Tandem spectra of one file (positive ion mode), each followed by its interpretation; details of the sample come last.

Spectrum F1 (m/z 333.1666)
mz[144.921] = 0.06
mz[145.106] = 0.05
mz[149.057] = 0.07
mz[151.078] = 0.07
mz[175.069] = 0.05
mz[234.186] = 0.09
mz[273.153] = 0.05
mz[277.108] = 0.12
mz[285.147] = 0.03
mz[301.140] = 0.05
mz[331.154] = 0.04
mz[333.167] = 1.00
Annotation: Ion C17H26NaO5+, likely [M+Na]+ of C17H26O5; structure open. Observed at 5.6 min.

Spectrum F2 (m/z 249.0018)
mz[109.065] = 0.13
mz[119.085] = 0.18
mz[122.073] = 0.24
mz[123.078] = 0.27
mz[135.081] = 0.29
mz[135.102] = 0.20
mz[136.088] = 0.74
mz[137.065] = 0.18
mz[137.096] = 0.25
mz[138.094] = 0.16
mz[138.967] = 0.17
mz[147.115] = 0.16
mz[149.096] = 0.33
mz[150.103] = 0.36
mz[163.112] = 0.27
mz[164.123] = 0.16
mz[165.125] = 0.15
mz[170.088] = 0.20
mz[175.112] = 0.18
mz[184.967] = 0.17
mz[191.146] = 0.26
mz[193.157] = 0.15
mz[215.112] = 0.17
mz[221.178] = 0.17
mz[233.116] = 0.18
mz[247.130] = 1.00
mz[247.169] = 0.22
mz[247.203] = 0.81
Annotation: No annotation. Observed at 6.0 min.

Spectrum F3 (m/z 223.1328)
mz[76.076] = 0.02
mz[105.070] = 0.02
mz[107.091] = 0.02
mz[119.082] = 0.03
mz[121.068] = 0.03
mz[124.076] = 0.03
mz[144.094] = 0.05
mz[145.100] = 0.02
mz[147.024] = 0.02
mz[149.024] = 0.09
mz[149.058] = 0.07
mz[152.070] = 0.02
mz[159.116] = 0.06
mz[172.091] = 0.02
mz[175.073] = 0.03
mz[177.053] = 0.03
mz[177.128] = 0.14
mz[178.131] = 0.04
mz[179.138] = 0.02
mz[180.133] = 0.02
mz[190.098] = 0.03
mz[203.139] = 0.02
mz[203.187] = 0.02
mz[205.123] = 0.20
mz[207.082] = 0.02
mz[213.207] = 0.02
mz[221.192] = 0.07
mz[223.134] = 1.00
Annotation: Ion formula C13H19O3+; adduct and structure open. Observed at 5.7 min.

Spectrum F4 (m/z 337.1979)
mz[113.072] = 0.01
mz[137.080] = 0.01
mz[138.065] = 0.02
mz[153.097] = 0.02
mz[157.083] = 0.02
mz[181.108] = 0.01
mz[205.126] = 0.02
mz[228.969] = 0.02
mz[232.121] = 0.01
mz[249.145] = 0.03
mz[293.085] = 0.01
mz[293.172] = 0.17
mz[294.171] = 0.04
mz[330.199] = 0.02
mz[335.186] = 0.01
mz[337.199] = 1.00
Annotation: Likely C1CN(c2nc(N3CCOCC3)nc(N3CCOCC3)n2)CCO1 (C15H24N6O3, [M+H]+). Likely class: Triazines. Estimated probability 0.72. Observed at 4.2 min.
Candidates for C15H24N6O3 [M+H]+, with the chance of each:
72% C1CN(c2nc(N3CCOCC3)nc(N3CCOCC3)n2)CCO1
4% 4-(3,5-dimorpholin-4-yl-1,2,4-triazin-6-yl)morpholine, C1CN(c2nnc(N3CCOCC3)c(N3CCOCC3)n2)CCO1
24% none of these
Assigned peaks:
113.072 = C5H9N2O+
181.108 = C8H13N4O+ (C7H12N2O2 lost)
249.145 = C11H17N6O+ (C4H8O2 lost)
293.172 = C13H21N6O2+ (C2H4O lost)
337.199 = C15H25N6O3+ precursor

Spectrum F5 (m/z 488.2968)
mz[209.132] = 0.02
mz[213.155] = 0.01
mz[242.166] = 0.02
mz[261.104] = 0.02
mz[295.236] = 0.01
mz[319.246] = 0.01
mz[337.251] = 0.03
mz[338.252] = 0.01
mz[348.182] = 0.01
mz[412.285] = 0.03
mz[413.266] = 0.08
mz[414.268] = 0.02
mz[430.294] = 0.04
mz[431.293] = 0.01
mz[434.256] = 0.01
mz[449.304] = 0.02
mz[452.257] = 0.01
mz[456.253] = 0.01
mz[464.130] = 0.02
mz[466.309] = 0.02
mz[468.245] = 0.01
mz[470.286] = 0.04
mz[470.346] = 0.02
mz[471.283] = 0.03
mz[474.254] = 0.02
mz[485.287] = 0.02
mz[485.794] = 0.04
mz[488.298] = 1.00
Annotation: Tentatively glycocholic acid, CC(CCC(=O)NCC(=O)O)C1CCC2C3C(O)CC4CC(O)CCC4(C)C3CC(O)C12C or a related isomer (C26H43NO6, [M+Na]+). Observed at 5.7 min.

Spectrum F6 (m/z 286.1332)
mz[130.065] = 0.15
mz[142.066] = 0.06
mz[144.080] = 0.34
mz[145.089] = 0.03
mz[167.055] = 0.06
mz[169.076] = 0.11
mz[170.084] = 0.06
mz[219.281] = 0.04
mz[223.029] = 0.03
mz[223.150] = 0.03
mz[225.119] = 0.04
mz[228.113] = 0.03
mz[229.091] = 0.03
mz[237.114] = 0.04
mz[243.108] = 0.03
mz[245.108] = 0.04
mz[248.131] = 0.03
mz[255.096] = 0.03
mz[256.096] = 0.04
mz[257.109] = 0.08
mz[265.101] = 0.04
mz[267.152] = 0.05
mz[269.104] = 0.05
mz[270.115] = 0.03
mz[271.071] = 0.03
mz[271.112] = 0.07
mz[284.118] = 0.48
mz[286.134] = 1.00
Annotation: Ion C19H16N3+, likely [M+H]+ of C19H15N3; structure open. Estimated probability 0.94. Observed at 5.1 min.
Candidates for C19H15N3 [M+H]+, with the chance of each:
38% Isoeudistomin U, c1ccc2c(C3=NCCc4c3[nH]c3ccccc43)c[nH]c2c1
17% 4-(1H-indol-3-yl)-3,9-dihydro-2H-pyrido[2,3-b]indole, c1ccc2c(C3=c4c([nH]c5ccccc45)=NCC3)c[nH]c2c1
45% none of these
Assigned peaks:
130.065 = C9H8N+ (C10H8N2 lost)
142.066 = C10H8N+ (C9H8N2 lost)
144.080 = C10H10N+ (C9H6N2 lost)
169.076 = C11H9N2+ (C8H7N lost)
245.108 = C17H13N2+ (C2H3N lost)
257.109 = C18H13N2+ (CH3N lost)
286.134 = C19H16N3+ precursor

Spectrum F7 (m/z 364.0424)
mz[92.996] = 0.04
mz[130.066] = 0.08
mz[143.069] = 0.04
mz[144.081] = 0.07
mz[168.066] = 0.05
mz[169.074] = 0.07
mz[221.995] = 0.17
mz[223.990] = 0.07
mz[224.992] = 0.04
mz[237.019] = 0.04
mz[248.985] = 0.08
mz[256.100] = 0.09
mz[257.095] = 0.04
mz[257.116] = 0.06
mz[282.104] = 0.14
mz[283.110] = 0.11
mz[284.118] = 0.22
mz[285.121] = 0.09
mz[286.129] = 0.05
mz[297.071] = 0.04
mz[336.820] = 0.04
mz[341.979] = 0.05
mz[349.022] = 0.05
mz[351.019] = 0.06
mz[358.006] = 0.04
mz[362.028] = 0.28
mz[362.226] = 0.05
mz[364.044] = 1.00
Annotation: By mass alone: 144.081 C10H10N+, 130.066 C9H8N+. Observed at 5.6 min.

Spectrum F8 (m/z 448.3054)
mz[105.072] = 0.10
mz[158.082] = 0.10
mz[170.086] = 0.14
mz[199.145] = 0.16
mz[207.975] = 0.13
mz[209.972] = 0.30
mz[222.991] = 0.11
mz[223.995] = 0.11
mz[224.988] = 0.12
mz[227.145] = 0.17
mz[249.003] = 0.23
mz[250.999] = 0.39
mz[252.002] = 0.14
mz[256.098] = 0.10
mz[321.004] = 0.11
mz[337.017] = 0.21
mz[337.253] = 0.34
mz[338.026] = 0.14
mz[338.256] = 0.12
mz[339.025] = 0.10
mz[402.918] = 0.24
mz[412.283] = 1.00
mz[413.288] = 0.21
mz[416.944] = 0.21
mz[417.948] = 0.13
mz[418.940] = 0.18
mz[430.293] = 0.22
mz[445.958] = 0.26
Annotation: Ion formula C26H42NO5+; adduct and structure open. Some main peaks are unassigned, so the spectrum may be mixed. Observed at 5.7 min.

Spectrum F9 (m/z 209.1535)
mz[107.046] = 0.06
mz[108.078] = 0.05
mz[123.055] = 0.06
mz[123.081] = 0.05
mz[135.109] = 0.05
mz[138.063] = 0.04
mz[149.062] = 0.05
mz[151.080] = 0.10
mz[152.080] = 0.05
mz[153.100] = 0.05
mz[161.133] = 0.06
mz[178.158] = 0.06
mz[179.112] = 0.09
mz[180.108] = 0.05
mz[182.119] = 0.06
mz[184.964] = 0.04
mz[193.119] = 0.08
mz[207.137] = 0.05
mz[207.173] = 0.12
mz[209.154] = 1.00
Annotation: Tentative composition C13H21O2+. This scan alone may not settle the call. Observed at 5.8 min.

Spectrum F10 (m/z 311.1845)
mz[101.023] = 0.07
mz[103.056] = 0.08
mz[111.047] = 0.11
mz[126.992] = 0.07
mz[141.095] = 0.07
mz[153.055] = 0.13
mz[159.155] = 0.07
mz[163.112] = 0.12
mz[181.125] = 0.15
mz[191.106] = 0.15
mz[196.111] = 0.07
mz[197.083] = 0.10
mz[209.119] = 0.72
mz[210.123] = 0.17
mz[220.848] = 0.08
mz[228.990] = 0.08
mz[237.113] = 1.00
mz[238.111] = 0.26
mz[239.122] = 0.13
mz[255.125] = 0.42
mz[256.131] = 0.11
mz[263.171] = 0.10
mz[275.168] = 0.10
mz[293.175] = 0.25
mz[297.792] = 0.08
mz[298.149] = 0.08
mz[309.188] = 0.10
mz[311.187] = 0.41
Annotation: Tentative composition C17H27O5+. Estimated probability 0.70. Observed at 5.7 min.
Assigned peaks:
101.023 = C4H5O3+
103.056 = C8H7+
153.055 = C8H9O3+ (C9H18O2 lost)
163.112 = C11H15O+ (C6H12O4 lost)
191.106 = C12H15O2+ (C5H12O3 lost)
197.083 = C10H13O4+ (C7H14O lost)
209.119 = C12H17O3+ (C5H10O2 lost)
237.113 = C13H17O4+ (C4H10O lost)
255.125 = C13H19O5+ (C4H8 lost)
293.175 = C17H25O4+ (H2O lost)
311.187 = C17H27O5+ precursor

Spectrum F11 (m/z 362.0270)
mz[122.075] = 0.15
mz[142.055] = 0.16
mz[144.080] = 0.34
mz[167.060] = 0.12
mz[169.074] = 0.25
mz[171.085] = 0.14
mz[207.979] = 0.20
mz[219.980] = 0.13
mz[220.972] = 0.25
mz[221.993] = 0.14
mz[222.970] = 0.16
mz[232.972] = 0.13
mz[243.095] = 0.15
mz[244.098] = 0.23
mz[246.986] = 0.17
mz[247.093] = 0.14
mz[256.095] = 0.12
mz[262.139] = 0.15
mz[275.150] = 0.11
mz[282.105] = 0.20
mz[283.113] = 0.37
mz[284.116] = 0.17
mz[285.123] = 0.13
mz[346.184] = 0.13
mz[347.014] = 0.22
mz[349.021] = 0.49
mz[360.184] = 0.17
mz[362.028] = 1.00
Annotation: Tentative composition C19H13BrN3+. This scan alone may not settle the call. Observed at 5.5 min.

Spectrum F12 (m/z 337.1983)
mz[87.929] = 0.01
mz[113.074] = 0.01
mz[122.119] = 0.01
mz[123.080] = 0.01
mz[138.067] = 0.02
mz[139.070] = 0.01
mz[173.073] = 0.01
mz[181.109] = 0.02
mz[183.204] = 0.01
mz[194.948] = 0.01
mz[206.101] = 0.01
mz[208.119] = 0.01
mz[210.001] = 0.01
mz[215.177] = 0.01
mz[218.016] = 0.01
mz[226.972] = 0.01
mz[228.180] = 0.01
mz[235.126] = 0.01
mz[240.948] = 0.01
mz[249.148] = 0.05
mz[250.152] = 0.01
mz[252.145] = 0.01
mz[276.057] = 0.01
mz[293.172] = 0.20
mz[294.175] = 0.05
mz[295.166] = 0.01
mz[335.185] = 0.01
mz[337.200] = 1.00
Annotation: Likely C1CN(c2nc(N3CCOCC3)nc(N3CCOCC3)n2)CCO1 (C15H24N6O3, [M+H]+). Likely class: Triazines. Estimated probability 0.72. Observed at 4.3 min.
Candidates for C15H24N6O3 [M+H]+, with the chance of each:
72% C1CN(c2nc(N3CCOCC3)nc(N3CCOCC3)n2)CCO1
4% 4-(3,5-dimorpholin-4-yl-1,2,4-triazin-6-yl)morpholine, C1CN(c2nnc(N3CCOCC3)c(N3CCOCC3)n2)CCO1
24% none of these
Assigned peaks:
138.067 = C6H8N3O+ (C9H17N3O2 lost)
181.109 = C8H13N4O+ (C7H12N2O2 lost)
293.172 = C13H21N6O2+ (C2H4O lost)
337.200 = C15H25N6O3+ precursor

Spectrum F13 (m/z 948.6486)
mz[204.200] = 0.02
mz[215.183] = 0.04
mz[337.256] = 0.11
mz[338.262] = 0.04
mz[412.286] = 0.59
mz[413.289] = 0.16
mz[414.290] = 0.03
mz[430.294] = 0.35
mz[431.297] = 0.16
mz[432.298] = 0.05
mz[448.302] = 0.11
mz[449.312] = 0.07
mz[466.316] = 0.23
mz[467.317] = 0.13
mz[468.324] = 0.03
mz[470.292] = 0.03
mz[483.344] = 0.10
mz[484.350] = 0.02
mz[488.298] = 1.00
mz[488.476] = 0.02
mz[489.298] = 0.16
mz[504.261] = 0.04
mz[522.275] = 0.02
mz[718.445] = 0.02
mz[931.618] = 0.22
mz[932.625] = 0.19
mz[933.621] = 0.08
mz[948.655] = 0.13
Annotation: Tentatively glycocholic acid, CC(CCC(=O)NCC(=O)O)C1CCC2C3C(O)CC4CC(O)CCC4(C)C3CC(O)C12C or a related isomer (C26H43NO6, [2M+NH4]+). Likely class: Steroids and steroid derivatives. Another ion of the same compound would help confirm this. Estimated probability 0.52. Observed at 5.7 min.
Assigned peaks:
412.286 = C26H38NO3+
449.312 = C23H45O8+
467.317 = C30H43O4+
932.625 = C51H86N3O12+ (CH4 lost)
948.655 = C52H90N3O12+ precursor

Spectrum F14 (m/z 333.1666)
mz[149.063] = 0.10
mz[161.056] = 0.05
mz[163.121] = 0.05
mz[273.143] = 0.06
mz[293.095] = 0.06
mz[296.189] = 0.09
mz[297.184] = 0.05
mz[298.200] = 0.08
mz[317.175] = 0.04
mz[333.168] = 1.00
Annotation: Tentative composition C17H26NaO5+. This scan alone may not settle the call. Observed at 6.1 min.

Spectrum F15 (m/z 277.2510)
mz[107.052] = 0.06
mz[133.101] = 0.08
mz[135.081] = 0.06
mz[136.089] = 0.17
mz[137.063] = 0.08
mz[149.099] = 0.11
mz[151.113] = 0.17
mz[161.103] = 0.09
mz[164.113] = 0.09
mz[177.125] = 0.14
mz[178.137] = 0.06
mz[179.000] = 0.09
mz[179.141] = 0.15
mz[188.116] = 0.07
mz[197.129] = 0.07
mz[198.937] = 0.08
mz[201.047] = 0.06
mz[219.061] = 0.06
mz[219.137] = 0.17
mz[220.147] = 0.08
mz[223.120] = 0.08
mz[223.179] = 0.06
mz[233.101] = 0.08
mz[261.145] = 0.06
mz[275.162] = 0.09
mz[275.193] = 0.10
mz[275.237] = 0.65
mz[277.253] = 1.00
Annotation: Ion formula C19H33O+; adduct and structure open. This scan alone may not settle the call. Observed at 6.5 min.

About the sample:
Organism or sample type: Tunicata
Acquired on: Bruker Maxis qTOF
Preparation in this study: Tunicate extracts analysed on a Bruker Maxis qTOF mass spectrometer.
Material: tunicate extract
Setting: South Africa marine collection
Method: Bruker Maxis qTOF
Dataset: South African Tunicate Collection
